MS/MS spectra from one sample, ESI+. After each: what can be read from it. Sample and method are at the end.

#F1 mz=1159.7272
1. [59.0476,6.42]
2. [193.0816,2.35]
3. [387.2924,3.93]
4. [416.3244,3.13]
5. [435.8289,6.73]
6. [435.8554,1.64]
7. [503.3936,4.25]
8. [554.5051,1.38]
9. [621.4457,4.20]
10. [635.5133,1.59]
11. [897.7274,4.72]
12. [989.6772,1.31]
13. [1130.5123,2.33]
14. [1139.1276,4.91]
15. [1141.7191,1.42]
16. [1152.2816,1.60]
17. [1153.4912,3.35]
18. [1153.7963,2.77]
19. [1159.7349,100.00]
Mass differences fit H2O to 1141.7191. Fragments with one fitting formula: 59.0476 C3H7O+. Observed at 207 s.

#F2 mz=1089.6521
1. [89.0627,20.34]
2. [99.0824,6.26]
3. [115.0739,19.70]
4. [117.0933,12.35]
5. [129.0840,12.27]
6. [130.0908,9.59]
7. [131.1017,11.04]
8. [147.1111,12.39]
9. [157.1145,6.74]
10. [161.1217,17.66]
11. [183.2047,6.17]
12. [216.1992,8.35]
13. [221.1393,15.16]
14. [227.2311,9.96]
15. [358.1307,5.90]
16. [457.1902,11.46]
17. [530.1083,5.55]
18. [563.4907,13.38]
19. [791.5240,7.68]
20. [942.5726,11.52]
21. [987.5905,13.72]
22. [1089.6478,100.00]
Fragments with one fitting formula: 147.1111 C6H15N2O2+. Observed at 189 s.

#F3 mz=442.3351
1. [57.0323,7.42] <C3H5O+>
2. [59.0495,74.41] <C3H7O+>
3. [59.0578,37.08]
4. [87.0398,9.93]
5. [117.0895,50.68] <C6H13O2+>
6. [118.0965,7.71]
7. [175.1309,71.14] <C9H19O3+>
8. [177.1483,8.56] <C9H21O3+>
9. [184.0940,5.02]
10. [233.1735,16.67] <C12H25O4+>
11. [289.0399,12.35]
12. [291.2107,6.27]
13. [331.0504,8.23]
14. [349.2437,5.18]
15. [396.2519,5.90]
16. [398.1314,5.47]
17. [424.2849,7.42]
18. [425.0587,5.03]
19. [425.3109,100.00] <C21H45O8+ loss of NH3>
20. [426.3076,51.86] <C20H44NO8+ loss of CH4>
21. [427.3140,14.37]
22. [442.3384,45.83] <precursor>
Tentative composition C21H48NO8+. Observed at 102 s.

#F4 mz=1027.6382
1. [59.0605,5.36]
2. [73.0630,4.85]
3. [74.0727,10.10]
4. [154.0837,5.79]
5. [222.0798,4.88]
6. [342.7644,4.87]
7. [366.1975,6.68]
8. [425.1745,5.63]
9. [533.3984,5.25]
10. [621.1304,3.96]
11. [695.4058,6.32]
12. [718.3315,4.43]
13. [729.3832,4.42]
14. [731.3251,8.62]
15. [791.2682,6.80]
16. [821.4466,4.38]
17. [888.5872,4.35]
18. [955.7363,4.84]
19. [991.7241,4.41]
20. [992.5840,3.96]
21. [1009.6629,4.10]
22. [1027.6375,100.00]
Fragments with one fitting formula: 74.0727 C2H8N3+, 59.0605 C2H7N2+. Observed at 184 s.

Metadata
Species: Antarctic bacteria
Mass spectrometer: Agilent QTOF
Treatment: sodium nitroprusside (SNP)
Medium: ISP4
Dataset: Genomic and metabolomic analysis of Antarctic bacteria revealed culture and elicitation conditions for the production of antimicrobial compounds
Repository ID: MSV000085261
